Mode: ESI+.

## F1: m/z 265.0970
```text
185.071(9%) C11H9N2O+
206.084(76%) C14H10N2+•
207.091(23%) C14H11N2+
208.100(3%)
209.113(3%)
219.090(11%)
220.092(4%)
235.087(10%) C15H11N2O+
247.085(26%)
248.087(4%)
265.097(100%) C16H13N2O2+ precursor
```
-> Likely Perlolyrine, OCc1ccc(-c2nccc3c2[nH]c2ccccc23)o1 (C16H12N2O2, [M+H]+). (p = 0.74). Eluted at 3.3 min.
Ranked candidates for C16H12N2O2 [M+H]+: Perlolyrine, OCc1ccc(-c2nccc3c2[nH]c2ccccc23)o1 (0.74); not listed (0.26)

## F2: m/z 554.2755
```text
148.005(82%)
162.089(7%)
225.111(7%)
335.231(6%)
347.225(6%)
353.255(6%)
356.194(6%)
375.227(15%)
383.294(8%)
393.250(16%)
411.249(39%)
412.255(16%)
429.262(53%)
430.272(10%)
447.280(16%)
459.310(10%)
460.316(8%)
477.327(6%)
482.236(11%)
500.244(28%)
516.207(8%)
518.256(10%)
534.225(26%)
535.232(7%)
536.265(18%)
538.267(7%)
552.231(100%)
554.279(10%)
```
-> Likely formula C26H45NO8S ([M+Na]+, ion C26H45NNaO8S+). Eluted at 3.9 min.

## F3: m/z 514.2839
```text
126.021(33%) C2H8NO3S+
133.100(11%)
199.148(26%) C15H19+
208.065(13%) C7H14NO4S+
209.130(10%)
211.148(11%) C16H19+
213.165(12%)
225.163(17%)
227.142(43%) C16H19O+
235.146(15%)
236.152(9%)
243.141(19%) C13H23O2S+
245.153(15%) C16H21O2+
253.157(29%)
267.175(9%) C19H23O+
271.167(10%)
293.191(10%)
307.241(18%) C23H31+
308.247(11%)
317.225(32%)
318.228(11%)
335.237(100%) C24H31O+
336.241(27%)
353.246(47%) C24H33O2+
354.254(9%)
371.256(11%) C24H35O3+
460.253(30%) C26H38NO4S+
478.257(17%)
```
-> [M+H]+ of C26H43NO7S; a weak lead is 7-oxo-taurodeoxycholate, CC(CCC(=O)NCCS(=O)(=O)O)C1CCC2C3C(=O)CC4CC(O)CCC4(C)C3CC(O)C12C or something close to it. (p = 0.51). Eluted at 4.0 min.
Ranked candidates for C26H43NO7S [M+H]+: 7-oxo-taurodeoxycholate, CC(CCC(=O)NCCS(=O)(=O)O)C1CCC2C3C(=O)CC4CC(O)CCC4(C)C3CC(O)C12C (0.25); CC(CCC(=O)NCCS(=O)(=O)O)C1CCC23C4C(CC(O)C12C)C1(C)CCC(O)CC1CC43O (0.07); CC(CCC(=O)NCCS(=O)(=O)O)C1CCC2C3C(=O)C(O)C4CC(O)CCC4(C)C3CCC12C (in silico) (0.03); not listed (0.65)

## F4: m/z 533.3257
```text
105.070(9%) C8H9+
107.088(12%)
126.020(17%)
145.102(17%) C11H13+
185.133(13%) C14H17+
208.061(15%) C10H10NO4+
209.071(6%) C13H9N2O+
213.159(16%) C11H21N2O2+
222.076(8%) C11H12NO4+
227.180(6%) C17H23+
255.205(12%)
293.222(7%) C17H29N2O2+
300.125(8%)
305.218(6%)
319.239(12%) C19H31N2O2+
337.254(47%) C24H33O+
338.255(13%)
381.287(28%) C22H39NO4+•
382.290(9%)
397.312(9%) C24H45O2S+
399.288(27%)
462.266(100%) C26H40NO4S+
463.268(25%)
480.273(23%)
481.277(13%)
498.295(9%)
500.209(12%)
516.299(7%) C26H46NO7S+
```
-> Likely formula C26H45NO7S ([M+NH4]+, ion C26H49N2O7S+). (p = 0.79). Eluted at 4.3 min.
Ranked candidates for C26H45NO7S [M+NH4]+: taurohyocholic acid, CC(CCC(=O)NCCS(=O)(=O)O)C1CCC2C3C(O)C(O)C4CC(O)CCC4(C)C3CCC12C (0.04); CC(CCC(=O)NCCS(=O)(=O)O)C1CCC2C3(O)CCC4CC(O)CCC4(C)C3CC(O)C12C (0.04); CC(CCC(=O)NCCS(=O)(=O)O)C1CCC2C3CC(O)C4CC(O)CCC4(C)C3CC(O)C12C (0.03); not listed (0.89)

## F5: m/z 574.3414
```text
126.022(32%) C2H8NO3S+
145.102(29%) C11H13+
159.116(22%) C12H15+
169.101(14%) C13H13+
209.132(25%) C16H17+
211.149(23%)
220.065(17%)
225.161(17%)
238.077(27%) C19H10+•
248.094(26%) C10H18NO4S+
250.110(25%) C10H20NO4S+
251.180(29%) C19H23+
252.184(14%)
253.194(100%)
254.198(29%)
255.211(57%) C19H27+
269.189(16%) C19H25O+
271.206(63%) C19H27O+
279.213(13%) C18H31S+
295.205(14%) C21H27O+
377.285(76%) C27H37O+
378.290(18%)
395.291(54%)
420.223(14%)
502.300(73%) C29H44NO4S+
503.304(28%)
520.309(36%) C29H46NO5S+
521.310(17%)
```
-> The ion is C29H52NO8S+. (p = 1.00). Eluted at 4.3 min.

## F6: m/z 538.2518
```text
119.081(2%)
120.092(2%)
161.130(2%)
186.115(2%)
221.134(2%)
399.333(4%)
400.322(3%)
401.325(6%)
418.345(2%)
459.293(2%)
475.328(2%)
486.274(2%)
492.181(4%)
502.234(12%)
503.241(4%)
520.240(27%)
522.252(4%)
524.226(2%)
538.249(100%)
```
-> Losses from the precursor: H2O to 520.240. By mass alone: 119.081 C4H11N2O2+. No formula scored well. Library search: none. Eluted at 4.7 min.

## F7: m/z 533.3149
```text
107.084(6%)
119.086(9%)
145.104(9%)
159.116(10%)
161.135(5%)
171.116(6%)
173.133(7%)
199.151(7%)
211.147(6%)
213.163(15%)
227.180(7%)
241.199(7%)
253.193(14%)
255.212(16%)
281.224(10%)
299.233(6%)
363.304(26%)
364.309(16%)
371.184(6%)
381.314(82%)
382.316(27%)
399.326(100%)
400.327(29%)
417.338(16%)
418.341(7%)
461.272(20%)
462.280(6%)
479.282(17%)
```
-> The ion is C27H49O8S+. A better scan would help confirm this. Eluted at 4.7 min.

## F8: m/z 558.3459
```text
126.022(14%) C2H8NO3S+
145.101(15%) C11H13+
147.118(4%) C11H15+
157.101(4%) C12H13+
159.116(12%)
171.116(5%) C13H15+
173.133(6%) C13H17+
185.132(4%)
187.148(4%) C14H19+
199.149(8%) C15H19+
201.164(5%) C15H21+
213.164(14%) C16H21+
215.179(4%)
227.178(12%)
241.195(12%) C18H25+
250.110(17%) C10H20NO4S+
253.195(15%) C19H25+
254.202(4%)
255.211(11%) C19H27+
269.191(4%) C19H25O+
281.226(5%) C21H29+
351.306(5%)
361.287(4%)
379.299(43%) C27H39O+
380.303(12%)
504.313(100%) C29H46NO4S+
505.316(34%)
506.315(9%) C25H48NO7S+
```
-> [M+H]+ of C29H51NO7S; a weak lead is CC(CCCC(C)C1CCC2C3C(O)CC4CC(O)CCC4(C)C3CC(O)C12C)C(=O)NCCS(=O)(=O)O or something close to it. (p = 0.52). Eluted at 4.8 min.
Ranked candidates for C29H51NO7S [M+H]+: CC(CCCC(C)C1CCC2C3C(O)CC4CC(O)CCC4(C)C3CC(O)C12C)C(=O)NCCS(=O)(=O)O (0.27); CC(CCCC(C)C1C(O)CC2C3C(O)CC4CC(O)CCC4(C)C3CCC21C)C(=O)NCCS(=O)(=O)O (in silico) (0.06); CC(CCCC(C)C1CCC2C3C(O)CC4CC(O)CC(O)C4(C)C3CCC12C)C(=O)NCCS(=O)(=O)O (0.05); not listed (0.62)

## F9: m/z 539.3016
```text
423.337(3%)
441.334(27%) C27H46NaO3+
442.336(7%)
459.345(100%) C27H48NaO4+
460.351(27%)
461.349(5%)
```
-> Likely formula C27H48O7S ([M+Na]+, ion C27H48NaO7S+). A better scan would help confirm this. (p = 0.93). Eluted at 5.2 min.

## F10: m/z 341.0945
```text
152.062(44%) C12H8+•
153.010(4%)
153.070(10%) C12H9+
165.069(42%) C13H9+
166.074(17%)
167.089(6%)
169.994(6%)
175.015(14%) C6H8O4P+
176.012(5%)
183.082(6%)
184.079(4%)
185.097(8%) C13H13O+
228.094(21%)
229.039(10%)
233.033(14%)
247.054(24%)
248.058(6%)
251.047(22%) C12H12O4P+
265.065(13%)
341.095(100%) C19H18O4P+ precursor
```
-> Ion formula probably C19H18O4P+. (p = 0.89). Eluted at 6.2 min.
Ranked candidates for C19H17O4P [M+H]+: (4-methylphenyl) diphenyl phosphate, Cc1ccc(OP(=O)(Oc2ccccc2)Oc2ccccc2)cc1 (0.39); Diphenylcresyl phosphate, Cc1ccccc1OP(=O)(Oc1ccccc1)Oc1ccccc1 (0.07); [4-(4-methylphenyl)phenyl] phenyl hydrogen phosphate, Cc1ccc(-c2ccc(OP(=O)(O)Oc3ccccc3)cc2)cc1 (0.07); not listed (0.47)

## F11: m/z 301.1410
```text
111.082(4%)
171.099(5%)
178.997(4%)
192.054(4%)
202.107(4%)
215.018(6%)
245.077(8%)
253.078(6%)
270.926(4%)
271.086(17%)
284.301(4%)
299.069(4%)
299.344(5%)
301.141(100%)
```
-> The ion is C16H22NaO4+. Another ion of the same compound would help confirm this. Eluted at 6.3 min.

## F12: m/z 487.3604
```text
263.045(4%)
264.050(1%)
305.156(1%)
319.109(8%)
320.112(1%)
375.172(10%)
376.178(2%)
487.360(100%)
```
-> Ion formula probably C25H52NaO7+. Another ion of the same compound would help confirm this. Eluted at 6.8 min.

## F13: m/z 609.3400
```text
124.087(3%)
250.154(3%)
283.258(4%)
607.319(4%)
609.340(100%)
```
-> Ion formula probably C34H50NaO8+. A better scan would help confirm this. Eluted at 6.9 min.

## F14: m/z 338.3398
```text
102.091(7%) C5H12NO+
256.263(100%) C16H34NO+
257.267(14%)
338.339(16%) C22H44NO+ precursor
```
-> [M+H]+ of C22H43NO; probably N-cyclohexylhexadecanamide, CCCCCCCCCCCCCCCC(=O)NC1CCCCC1 or a near isomer. (p = 0.75). Eluted at 8.0 min.
Ranked candidates for C22H43NO [M+H]+: N-cyclohexylhexadecanamide, CCCCCCCCCCCCCCCC(=O)NC1CCCCC1 (0.75); not listed (0.25)

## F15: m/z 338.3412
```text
102.090(3%)
256.263(100%) C16H34NO+
257.267(22%)
267.200(4%)
338.340(17%) C22H44NO+ precursor
```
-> Likely formula C22H43NO ([M+H]+, ion C22H44NO+). A better scan would help confirm this. (p = 0.90). Eluted at 8.1 min.

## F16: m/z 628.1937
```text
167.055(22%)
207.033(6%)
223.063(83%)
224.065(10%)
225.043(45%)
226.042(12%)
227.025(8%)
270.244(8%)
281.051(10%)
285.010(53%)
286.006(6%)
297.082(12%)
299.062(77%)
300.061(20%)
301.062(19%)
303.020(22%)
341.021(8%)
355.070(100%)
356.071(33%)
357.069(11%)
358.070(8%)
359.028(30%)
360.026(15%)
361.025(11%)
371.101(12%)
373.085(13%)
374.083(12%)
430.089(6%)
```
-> Reads as siloxane background ion. (p = 0.95). Eluted at 8.1 min.

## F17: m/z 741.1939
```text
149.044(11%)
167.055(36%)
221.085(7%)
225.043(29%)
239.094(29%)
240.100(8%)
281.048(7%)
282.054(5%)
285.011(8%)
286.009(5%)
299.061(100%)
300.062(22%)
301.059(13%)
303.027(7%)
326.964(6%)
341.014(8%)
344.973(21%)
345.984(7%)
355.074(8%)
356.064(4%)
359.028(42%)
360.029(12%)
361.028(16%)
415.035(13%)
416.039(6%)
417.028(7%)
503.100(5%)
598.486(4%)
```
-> Reads as siloxane background ion. (p = 0.95). Eluted at 8.9 min.

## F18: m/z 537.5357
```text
191.109(7%)
224.235(5%)
254.246(7%)
256.262(15%)
281.292(19%)
282.279(100%) C18H36NO+
283.283(25%)
299.305(19%) C18H39N2O+
363.175(5%)
365.180(5%)
371.165(5%)
```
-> [M+H]+ of C34H68N2O2; a weak lead is N-[2-(hexadecanoylamino)ethyl]hexadecanamide, CCCCCCCCCCCCCCCC(=O)NCCNC(=O)CCCCCCCCCCCCCCC or something close to it. Likely class: Fatty Acyls. A better scan would help confirm this. (p = 0.67). Eluted at 8.9 min.
Ranked candidates for C34H68N2O2 [M+H]+: N-[2-(hexadecanoylamino)ethyl]hexadecanamide, CCCCCCCCCCCCCCCC(=O)NCCNC(=O)CCCCCCCCCCCCCCC (0.67); not listed (0.33)

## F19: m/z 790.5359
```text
120.965(22%)
125.006(7%)
164.009(35%)
175.157(6%)
184.073(100%) C5H15NO4P+
185.077(7%)
185.136(5%)
237.135(6%)
299.062(6%)
534.481(6%)
627.534(11%) C41H71O4+
628.535(9%)
649.520(22%) C43H69O4+
650.514(6%)
651.522(12%)
653.523(10%)
747.489(9%)
748.501(6%)
790.531(11%) C45H77NO8P+ precursor
```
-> Ion formula probably C45H77NO8P+. Likely class: Glycerophospholipids. (p = 0.71). Eluted at 9.0 min.

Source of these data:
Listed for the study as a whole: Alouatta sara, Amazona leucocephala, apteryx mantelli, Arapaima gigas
Instrument: maXis
Sample: material: gall bladder; order: charadriiformes; method: positive ESI, C18, maXis qTOF; extract: methanol (100%)
Project: BileAcid - AnimalExtracts 88 positive
